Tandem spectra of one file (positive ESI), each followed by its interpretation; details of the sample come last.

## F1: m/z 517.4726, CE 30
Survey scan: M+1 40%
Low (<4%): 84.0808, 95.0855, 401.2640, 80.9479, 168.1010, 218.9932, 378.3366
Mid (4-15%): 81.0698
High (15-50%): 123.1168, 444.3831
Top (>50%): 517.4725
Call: Ranked ion formulas (unconfirmed): C33H61N2O2+ (66% of fragment height). The first would be C33H60N2O2 as [M+H]+. Under C33H61N2O2+: fragments: 444.3831 C29H50NO2+, 123.1168 C9H15+, 95.0855 C7H11+, 84.0808 C5H10N+, 81.0698 C6H9+. tR 3.6 min.

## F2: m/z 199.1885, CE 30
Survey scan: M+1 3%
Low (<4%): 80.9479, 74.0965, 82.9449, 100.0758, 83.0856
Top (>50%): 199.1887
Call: Low-mass fragments fit 74.0965 C4H12N+. tR 3.6 min.

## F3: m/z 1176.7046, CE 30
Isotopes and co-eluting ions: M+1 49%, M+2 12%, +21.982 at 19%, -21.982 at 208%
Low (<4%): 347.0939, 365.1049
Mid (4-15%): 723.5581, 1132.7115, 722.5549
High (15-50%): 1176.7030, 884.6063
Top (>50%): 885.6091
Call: Ion formula probably C57H104N2NaO21+. What was isolated is the M+1 isotope of that ion. tR 4.1 min.

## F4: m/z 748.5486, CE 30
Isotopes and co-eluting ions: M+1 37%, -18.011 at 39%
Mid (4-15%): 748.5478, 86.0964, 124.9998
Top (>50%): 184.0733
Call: C40H79NO9P+; most likely C40H78NO9P as [M+H]+. No structure assigned. Class: Glycerophospholipids. Estimated probability 0.79. tR 4.3 min.
Fragment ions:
  m/z 86.0964 C5H12N+
  m/z 124.9998 C2H6O4P+
  m/z 184.0733 C5H15NO4P+
  m/z 748.5478 precursor

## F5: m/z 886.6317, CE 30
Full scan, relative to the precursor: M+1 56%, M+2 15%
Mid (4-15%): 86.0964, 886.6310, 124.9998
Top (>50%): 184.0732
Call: C52H89NO8P+; most likely C52H88NO8P as [M+H]+. No structure assigned. Class: Glycerophospholipids. Estimated probability 0.88. tR 5.2 min.
Fragment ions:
  m/z 86.0964 C5H12N+
  m/z 124.9998 C2H6O4P+
  m/z 184.0732 C5H15NO4P+
  m/z 886.6310 precursor

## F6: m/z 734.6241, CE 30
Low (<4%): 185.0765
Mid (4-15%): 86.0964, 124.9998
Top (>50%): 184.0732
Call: Probably SM 36:0;O2, C41H85N2O6P, as [M+H]+. What was isolated is the M+1 isotope of that ion. Estimated probability 0.85. The spectrum may be mixed. tR 5.5 min.

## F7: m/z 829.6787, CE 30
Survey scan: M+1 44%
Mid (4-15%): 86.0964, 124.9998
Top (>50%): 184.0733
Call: Ion formula probably C47H94N2O7P+. Estimated probability 0.64. tR 5.6 min.
Fragment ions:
  m/z 86.0964 C5H12N+
  m/z 124.9998 C2H6O4P+
  m/z 184.0733 C5H15NO4P+

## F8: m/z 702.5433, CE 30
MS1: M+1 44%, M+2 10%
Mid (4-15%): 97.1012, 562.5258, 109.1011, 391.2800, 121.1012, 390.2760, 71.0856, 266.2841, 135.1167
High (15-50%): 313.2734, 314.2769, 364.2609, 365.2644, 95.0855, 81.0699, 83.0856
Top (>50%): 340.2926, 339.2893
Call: The ion is C39H77NO7P+. Class: Glycerophospholipids. Estimated probability 0.96. tR 5.9 min.
Fragment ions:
  m/z 71.0856 C5H11+
  m/z 81.0699 C6H9+
  m/z 83.0856 C6H11+
  m/z 95.0855 C7H11+
  m/z 97.1012 C7H13+
  m/z 109.1011 C8H13+
  m/z 121.1012 C9H13+
  m/z 135.1167 C10H15+
  m/z 266.2841 C18H36N+
  m/z 313.2734 C19H37O3+
  m/z 339.2893 C21H39O3+
  m/z 364.2609 C18H39NO4P+
  m/z 390.2760 C20H41NO4P+

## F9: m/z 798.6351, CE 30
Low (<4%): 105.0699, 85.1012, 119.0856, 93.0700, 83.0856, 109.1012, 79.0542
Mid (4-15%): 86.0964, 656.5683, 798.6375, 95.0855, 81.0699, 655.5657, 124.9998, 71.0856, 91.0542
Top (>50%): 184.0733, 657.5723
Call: Ion formula probably C46H89NO7P+. Estimated probability 0.70. The spectrum may be mixed. tR 6.1 min.
Fragment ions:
  m/z 71.0856 C5H11+
  m/z 81.0699 C6H9+
  m/z 86.0964 C5H12N+
  m/z 91.0542 C7H7+
  m/z 95.0855 C7H11+
  m/z 124.9998 C2H6O4P+
  m/z 184.0733 C5H15NO4P+
  m/z 655.5657 C43H75O4+
  m/z 798.6375 precursor

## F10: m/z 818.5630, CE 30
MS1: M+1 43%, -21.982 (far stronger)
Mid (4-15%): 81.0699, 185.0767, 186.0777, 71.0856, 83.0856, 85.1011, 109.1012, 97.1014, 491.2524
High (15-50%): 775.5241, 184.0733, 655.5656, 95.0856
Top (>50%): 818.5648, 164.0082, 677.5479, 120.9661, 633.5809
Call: Low-mass fragments fit 109.1012 C8H13+, 97.1014 C7H13+, 95.0856 C7H11+, 85.1011 C6H13+, 83.0856 C6H11+, 81.0699 C6H9+, 71.0856 C5H11+. tR 6.1 min.

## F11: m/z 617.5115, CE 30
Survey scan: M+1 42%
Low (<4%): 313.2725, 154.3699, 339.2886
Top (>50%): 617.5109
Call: Ion formula probably C37H70NaO5+. tR 6.7 min.

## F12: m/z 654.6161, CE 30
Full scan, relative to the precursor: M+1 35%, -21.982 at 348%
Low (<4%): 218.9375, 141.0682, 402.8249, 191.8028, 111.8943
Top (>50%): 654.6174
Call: The ion is C42H81NNaO2+. This ion alone may not settle the call. tR 7.6 min.

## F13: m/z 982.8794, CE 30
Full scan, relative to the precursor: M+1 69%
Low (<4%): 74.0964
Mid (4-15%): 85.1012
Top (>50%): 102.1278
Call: Ion formula probably C63H116NO6+. Class: Glycerolipids. Estimated probability 0.77. tR 10.2 min.
Fragment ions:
  m/z 85.1012 C6H13+

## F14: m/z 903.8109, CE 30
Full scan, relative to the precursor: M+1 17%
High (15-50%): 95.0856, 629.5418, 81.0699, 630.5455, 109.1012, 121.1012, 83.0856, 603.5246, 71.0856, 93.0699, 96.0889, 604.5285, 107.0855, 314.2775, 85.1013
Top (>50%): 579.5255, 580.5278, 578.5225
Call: Low-mass fragments fit 121.1012 C9H13+, 109.1012 C8H13+, 107.0855 C8H11+, 95.0856 C7H11+, 93.0699 C7H9+, 85.1013 C6H13+, 83.0856 C6H11+, 81.0699 C6H9+, 71.0856 C5H11+. tR 10.6 min.

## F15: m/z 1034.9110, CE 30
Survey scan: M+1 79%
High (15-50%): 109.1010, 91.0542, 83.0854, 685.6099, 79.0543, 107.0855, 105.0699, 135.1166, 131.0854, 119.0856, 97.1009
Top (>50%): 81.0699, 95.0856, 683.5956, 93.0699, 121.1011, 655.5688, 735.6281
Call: Ion formula probably C67H120NO6+. tR 11.4 min.
Fragment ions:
  m/z 79.0543 C6H7+
  m/z 81.0699 C6H9+
  m/z 83.0854 C6H11+
  m/z 91.0542 C7H7+
  m/z 93.0699 C7H9+
  m/z 95.0856 C7H11+
  m/z 97.1009 C7H13+
  m/z 105.0699 C8H9+
  m/z 107.0855 C8H11+
  m/z 109.1010 C8H13+
  m/z 119.0856 C9H11+
  m/z 121.1011 C9H13+
  m/z 131.0854 C10H11+
  m/z 135.1166 C10H15+
  m/z 683.5956 C45H79O4+
  m/z 735.6281 C49H83O4+

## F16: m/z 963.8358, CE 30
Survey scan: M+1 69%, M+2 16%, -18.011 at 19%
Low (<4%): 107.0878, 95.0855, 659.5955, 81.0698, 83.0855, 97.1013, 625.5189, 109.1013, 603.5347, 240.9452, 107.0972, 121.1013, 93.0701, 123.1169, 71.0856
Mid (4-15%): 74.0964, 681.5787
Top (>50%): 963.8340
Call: The ion is C61H112NaO6+. Class: Glycerolipids. Estimated probability 0.97. tR 11.5 min.
Fragment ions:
  m/z 71.0856 C5H11+
  m/z 81.0698 C6H9+
  m/z 83.0855 C6H11+
  m/z 93.0701 C7H9+
  m/z 95.0855 C7H11+
  m/z 97.1013 C7H13+
  m/z 109.1013 C8H13+
  m/z 121.1013 C9H13+
  m/z 123.1169 C9H15+
  m/z 603.5347 C39H71O4+
  m/z 625.5189 C41H69O4+
  m/z 681.5787 C43H78NaO4+
  m/z 963.8340 precursor

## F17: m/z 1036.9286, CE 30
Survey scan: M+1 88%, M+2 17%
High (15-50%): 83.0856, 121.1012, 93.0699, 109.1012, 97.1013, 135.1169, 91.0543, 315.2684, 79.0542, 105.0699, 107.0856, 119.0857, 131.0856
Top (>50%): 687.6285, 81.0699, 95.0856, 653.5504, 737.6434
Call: Ion formula probably C67H122NO6+. tR 11.6 min.
Fragment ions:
  m/z 79.0542 C6H7+
  m/z 81.0699 C6H9+
  m/z 83.0856 C6H11+
  m/z 91.0543 C7H7+
  m/z 93.0699 C7H9+
  m/z 95.0856 C7H11+
  m/z 97.1013 C7H13+
  m/z 105.0699 C8H9+
  m/z 107.0856 C8H11+
  m/z 109.1012 C8H13+
  m/z 119.0857 C9H11+
  m/z 121.1012 C9H13+
  m/z 131.0856 C10H11+
  m/z 135.1169 C10H15+
  m/z 315.2684 C22H35O+
  m/z 653.5504 C43H73O4+
  m/z 687.6285 C45H83O4+
  m/z 737.6434 C49H85O4+

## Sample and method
Organism: Homo sapiens
MS platform: Thermo Q Exactive HF hybrid Orbitrap
Time: 12 days
Mass range: lowmz
Genotype: HADHA mutant
Treatment: fatty acid supplementation
Material: iPSC-derived cardiomyocytes
Method: reversed phase C18, positive mode
Data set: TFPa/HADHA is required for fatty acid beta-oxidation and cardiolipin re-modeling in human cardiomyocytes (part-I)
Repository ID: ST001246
